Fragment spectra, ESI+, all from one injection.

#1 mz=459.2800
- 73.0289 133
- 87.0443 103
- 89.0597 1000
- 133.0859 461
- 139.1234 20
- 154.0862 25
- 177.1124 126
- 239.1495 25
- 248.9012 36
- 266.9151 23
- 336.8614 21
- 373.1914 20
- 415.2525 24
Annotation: [M+H]+ of C20H42O11; best candidate, uncertain: decaethylene glycol, OCCOCCOCCOCCOCCOCCOCCOCCOCCOCCO. Class: Organooxygen compounds. Confidence 0.66. Observed at 1.4 min.
Ranked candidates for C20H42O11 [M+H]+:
  decaethylene glycol, OCCOCCOCCOCCOCCOCCOCCOCCOCCOCCO, p=0.66
  something else, p=0.34
Peaks:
  m/z 177.1124 C8H17O4+
  m/z 89.0597 C4H9O2+
  m/z 87.0443 C4H7O2+
  m/z 73.0289 C3H5O2+

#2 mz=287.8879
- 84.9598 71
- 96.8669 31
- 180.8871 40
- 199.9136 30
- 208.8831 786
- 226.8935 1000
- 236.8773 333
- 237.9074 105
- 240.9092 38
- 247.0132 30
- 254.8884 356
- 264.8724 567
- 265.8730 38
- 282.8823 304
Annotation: Likely inorganic or metal-containing ion. Confidence 0.80. Observed at 1.4 min.

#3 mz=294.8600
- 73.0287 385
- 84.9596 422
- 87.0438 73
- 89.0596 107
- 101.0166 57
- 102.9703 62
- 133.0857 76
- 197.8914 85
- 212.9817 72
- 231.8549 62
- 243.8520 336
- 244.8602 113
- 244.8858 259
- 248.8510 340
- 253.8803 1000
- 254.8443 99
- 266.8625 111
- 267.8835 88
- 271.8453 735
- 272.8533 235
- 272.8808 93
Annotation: Likely inorganic or metal-containing ion. Confidence 0.80. Observed at 1.4 min.

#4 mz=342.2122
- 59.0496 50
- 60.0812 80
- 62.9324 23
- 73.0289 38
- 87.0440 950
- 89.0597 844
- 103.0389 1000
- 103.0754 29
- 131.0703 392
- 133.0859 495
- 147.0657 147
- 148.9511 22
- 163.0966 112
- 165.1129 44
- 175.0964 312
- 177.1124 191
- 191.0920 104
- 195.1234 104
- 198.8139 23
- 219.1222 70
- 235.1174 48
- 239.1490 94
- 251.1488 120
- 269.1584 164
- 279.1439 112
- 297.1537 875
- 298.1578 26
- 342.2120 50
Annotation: [M+NH4]+ of C14H28O8; a weak lead is CCOC(=O)COCCOCCOCCOCCOCCO or something close to it. Confidence 0.51. Observed at 1.4 min.
Ranked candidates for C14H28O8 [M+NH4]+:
  CCOC(=O)COCCOCCOCCOCCOCCO, p=0.42
  something else, p=0.58
Peaks:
  m/z 342.2120 C14H32NO8+ precursor
  m/z 297.1537 C12H25O8+ (loss of C2H7N)
  m/z 279.1439 C12H23O7+ (loss of C2H9NO)
  m/z 269.1584 C11H25O7+ (loss of C3H7NO)
  m/z 251.1488 C11H23O6+ (loss of C3H9NO2)
  m/z 239.1490 C10H23O6+
  m/z 195.1234 C8H19O5+
  m/z 177.1124 C8H17O4+
  m/z 175.0964 C8H15O4+
  m/z 165.1129 C7H17O4+
  m/z 163.0966 C7H15O4+
  m/z 147.0657 C6H11O4+
  m/z 131.0703 C6H11O3+
  m/z 103.0389 C4H7O3+
  m/z 89.0597 C4H9O2+
  m/z 87.0440 C4H7O2+
  m/z 59.0496 C3H7O+

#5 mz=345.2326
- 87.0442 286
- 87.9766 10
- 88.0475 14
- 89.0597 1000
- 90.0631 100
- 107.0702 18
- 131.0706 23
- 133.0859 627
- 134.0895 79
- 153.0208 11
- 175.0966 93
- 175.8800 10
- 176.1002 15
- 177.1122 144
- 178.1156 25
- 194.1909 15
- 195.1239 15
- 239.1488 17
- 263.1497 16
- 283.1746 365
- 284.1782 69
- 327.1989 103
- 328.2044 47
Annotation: [M+NH4]+ of C14H30O8; best candidate, uncertain: heptaethylene glycol, OCCOCCOCCOCCOCCOCCOCCO. What was isolated is the M+1 isotope of that ion. Confidence 0.60. Observed at 1.4 min.

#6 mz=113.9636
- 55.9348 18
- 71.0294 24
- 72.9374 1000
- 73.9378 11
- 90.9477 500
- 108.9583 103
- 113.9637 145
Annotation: Likely iron adduct ion: FeC2H4NO+. Confidence 0.97. Observed at 1.4 min.

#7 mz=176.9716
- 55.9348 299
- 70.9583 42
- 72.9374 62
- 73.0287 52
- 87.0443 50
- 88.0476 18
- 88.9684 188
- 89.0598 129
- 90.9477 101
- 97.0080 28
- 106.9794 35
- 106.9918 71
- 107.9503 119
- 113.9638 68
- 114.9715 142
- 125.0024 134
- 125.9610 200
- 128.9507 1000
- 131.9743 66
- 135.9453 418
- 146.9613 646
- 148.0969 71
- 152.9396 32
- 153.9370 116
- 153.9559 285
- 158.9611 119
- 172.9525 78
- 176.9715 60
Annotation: Likely inorganic or metal-containing ion. Confidence 0.80. Observed at 1.4 min.

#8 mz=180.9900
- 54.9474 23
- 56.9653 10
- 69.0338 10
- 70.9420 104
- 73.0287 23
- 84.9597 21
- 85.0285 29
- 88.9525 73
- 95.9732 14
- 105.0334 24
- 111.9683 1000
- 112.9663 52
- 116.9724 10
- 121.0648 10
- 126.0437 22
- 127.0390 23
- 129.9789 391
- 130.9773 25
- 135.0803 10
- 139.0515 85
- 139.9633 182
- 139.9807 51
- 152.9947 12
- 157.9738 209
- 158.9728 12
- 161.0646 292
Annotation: Likely inorganic or metal-containing ion. Confidence 0.80. Observed at 1.5 min.

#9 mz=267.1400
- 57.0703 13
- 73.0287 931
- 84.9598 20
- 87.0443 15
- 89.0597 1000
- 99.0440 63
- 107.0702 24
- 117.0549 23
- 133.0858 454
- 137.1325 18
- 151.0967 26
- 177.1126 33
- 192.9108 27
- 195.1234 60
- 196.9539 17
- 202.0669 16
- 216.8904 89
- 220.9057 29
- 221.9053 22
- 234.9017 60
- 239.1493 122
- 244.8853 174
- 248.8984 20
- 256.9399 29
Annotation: Fragments with one fitting formula: 89.0597 C4H9O2+, 73.0287 C3H5O2+. Observed at 1.5 min.

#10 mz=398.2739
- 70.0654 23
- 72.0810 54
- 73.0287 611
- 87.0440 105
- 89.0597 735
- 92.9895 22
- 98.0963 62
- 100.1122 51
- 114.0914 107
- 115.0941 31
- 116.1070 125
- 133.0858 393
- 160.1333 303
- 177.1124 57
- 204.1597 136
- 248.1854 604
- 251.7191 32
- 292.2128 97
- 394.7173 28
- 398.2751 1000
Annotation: [M+H]+ of C18H39NO8; best candidate, uncertain: CCN(CCOCCOCCOCCO)CCOCCOCCOCCO. Class: Benzene and substituted derivatives. Confidence 0.63. Observed at 1.5 min.
Ranked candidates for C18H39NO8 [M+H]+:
  CCN(CCOCCOCCOCCO)CCOCCOCCOCCO, p=0.63
  something else, p=0.37
Peaks:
  m/z 398.2751 C18H40NO8+ precursor
  m/z 292.2128 C14H30NO5+
  m/z 248.1854 C12H26NO4+
  m/z 204.1597 C10H22NO3+
  m/z 177.1124 C8H17O4+
  m/z 160.1333 C8H18NO2+
  m/z 116.1070 C6H14NO+
  m/z 114.0914 C6H12NO+
  m/z 100.1122 C6H14N+
  m/z 98.0963 C6H12N+
  m/z 89.0597 C4H9O2+
  m/z 87.0440 C4H7O2+
  m/z 73.0287 C3H5O2+
  m/z 72.0810 C4H10N+

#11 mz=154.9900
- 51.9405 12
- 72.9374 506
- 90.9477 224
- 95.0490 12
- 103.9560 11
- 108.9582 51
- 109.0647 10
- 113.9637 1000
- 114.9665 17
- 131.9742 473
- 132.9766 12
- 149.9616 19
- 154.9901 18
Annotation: Likely inorganic or metal-containing ion. Confidence 0.80. Observed at 1.5 min.

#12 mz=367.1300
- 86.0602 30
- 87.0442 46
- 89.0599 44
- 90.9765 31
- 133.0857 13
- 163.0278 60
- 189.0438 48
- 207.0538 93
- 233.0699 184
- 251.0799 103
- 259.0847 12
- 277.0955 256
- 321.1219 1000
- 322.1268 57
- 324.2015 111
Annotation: Tentative formulas, best first: C20H19N2O5+ (78% of fragment height). The first would be C20H18N2O5 as [M+H]+. If C20H19N2O5+: peaks explained: 321.1219 C19H17N2O3+, 277.0955 C17H13N2O2+, 251.0799 C15H11N2O2+, 233.0699 C15H9N2O+, 87.0442 C4H7O2+. Observed at 1.5 min.

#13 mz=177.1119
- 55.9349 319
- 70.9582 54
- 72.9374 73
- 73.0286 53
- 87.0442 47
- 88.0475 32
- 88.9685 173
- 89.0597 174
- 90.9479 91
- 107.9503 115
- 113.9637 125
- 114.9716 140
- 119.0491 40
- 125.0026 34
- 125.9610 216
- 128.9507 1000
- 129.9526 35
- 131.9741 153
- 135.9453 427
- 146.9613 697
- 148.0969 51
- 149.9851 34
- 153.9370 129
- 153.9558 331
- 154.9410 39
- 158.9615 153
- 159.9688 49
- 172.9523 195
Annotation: Likely inorganic or metal-containing ion. Confidence 0.80. Observed at 1.5 min.

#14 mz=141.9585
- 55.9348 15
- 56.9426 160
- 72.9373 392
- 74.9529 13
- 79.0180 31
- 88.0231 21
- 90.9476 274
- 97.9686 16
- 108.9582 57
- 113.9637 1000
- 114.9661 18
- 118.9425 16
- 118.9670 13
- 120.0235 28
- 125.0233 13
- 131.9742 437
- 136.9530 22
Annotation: Likely inorganic or metal-containing ion. Confidence 0.80. Observed at 1.5 min.

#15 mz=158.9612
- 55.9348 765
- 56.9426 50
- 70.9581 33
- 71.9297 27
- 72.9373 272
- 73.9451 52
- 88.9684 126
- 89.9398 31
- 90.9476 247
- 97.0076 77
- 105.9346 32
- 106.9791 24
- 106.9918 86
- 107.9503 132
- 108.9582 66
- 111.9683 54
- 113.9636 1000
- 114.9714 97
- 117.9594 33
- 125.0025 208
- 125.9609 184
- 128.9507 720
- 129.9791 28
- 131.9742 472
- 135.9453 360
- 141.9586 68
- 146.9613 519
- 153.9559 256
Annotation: Likely inorganic or metal-containing ion. Confidence 0.80. Observed at 1.5 min.

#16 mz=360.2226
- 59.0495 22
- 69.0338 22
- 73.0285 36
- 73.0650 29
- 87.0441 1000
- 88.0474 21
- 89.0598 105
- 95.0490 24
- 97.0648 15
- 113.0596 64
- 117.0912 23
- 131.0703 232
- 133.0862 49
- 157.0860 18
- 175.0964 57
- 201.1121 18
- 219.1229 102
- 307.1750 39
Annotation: Best ion formula, uncertain: C14H34NO9+. Another ion of the same compound would help confirm this. Confidence 0.83. Observed at 1.5 min.
Peaks:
  m/z 175.0964 C8H15O4+
  m/z 131.0703 C6H11O3+
  m/z 113.0596 C6H9O2+
  m/z 89.0598 C4H9O2+
  m/z 87.0441 C4H7O2+

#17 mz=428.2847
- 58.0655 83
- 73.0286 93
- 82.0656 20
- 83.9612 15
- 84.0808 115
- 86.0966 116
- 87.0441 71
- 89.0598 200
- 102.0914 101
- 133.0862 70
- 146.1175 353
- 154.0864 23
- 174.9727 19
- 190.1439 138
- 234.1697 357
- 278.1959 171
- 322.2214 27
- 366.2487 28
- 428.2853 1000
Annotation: Best ion formula, uncertain: C19H42NO9+. The call may need more than this one scan. Confidence 0.60. Observed at 1.5 min.
Peaks:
  m/z 428.2853 C19H42NO9+ precursor
  m/z 366.2487 C17H36NO7+ (loss of C2H6O2)
  m/z 322.2214 C15H32NO6+
  m/z 278.1959 C13H28NO5+
  m/z 234.1697 C11H24NO4+
  m/z 190.1439 C9H20NO3+
  m/z 154.0864 C8H12NO2+
  m/z 89.0598 C4H9O2+
  m/z 87.0441 C4H7O2+
  m/z 73.0286 C3H5O2+

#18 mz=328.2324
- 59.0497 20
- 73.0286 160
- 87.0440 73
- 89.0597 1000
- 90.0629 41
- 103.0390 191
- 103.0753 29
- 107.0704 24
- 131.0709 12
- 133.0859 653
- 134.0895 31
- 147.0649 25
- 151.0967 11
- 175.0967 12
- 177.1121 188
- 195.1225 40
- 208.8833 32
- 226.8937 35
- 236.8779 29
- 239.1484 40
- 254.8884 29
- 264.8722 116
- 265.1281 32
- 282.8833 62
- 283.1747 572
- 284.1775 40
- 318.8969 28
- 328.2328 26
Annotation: [M+NH4]+ of C14H30O7; best candidate, uncertain: CCOCCOCCOCCOCCOCCOCCO. Class: Organooxygen compounds. Confidence 0.60. Observed at 1.5 min.
Ranked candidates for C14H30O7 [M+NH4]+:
  CCOCCOCCOCCOCCOCCOCCO, p=0.60
  something else, p=0.40
Peaks:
  m/z 328.2328 C14H34NO7+ precursor
  m/z 283.1747 C12H27O7+ (loss of C2H7N)
  m/z 239.1484 C10H23O6+ (loss of C4H11NO)
  m/z 177.1121 C8H17O4+
  m/z 103.0390 C4H7O3+
  m/z 89.0597 C4H9O2+
  m/z 87.0440 C4H7O2+
  m/z 73.0286 C3H5O2+

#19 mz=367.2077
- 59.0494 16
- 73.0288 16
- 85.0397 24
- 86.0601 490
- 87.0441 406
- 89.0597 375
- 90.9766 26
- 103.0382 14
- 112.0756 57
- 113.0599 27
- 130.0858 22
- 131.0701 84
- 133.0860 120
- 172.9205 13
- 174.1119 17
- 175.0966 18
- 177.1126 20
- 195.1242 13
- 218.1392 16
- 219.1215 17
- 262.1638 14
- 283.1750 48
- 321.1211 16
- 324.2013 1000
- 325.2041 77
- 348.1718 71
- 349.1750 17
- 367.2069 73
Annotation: Tentative formulas, best first: C15H31N2O8+ (88% of fragment height). Losses from the precursor: HNCO to 324.2013. Fragments with one fitting formula: 89.0597 C4H9O2+, 87.0441 C4H7O2+, 86.0601 C4H8NO+. Observed at 1.6 min.

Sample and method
Source given for the study: environmental samples
Mass spectrometer: Q Exactive
Preparation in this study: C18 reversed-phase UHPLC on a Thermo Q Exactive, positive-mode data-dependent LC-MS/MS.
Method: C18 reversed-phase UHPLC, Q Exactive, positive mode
Title: EMP 500 Metabolomics
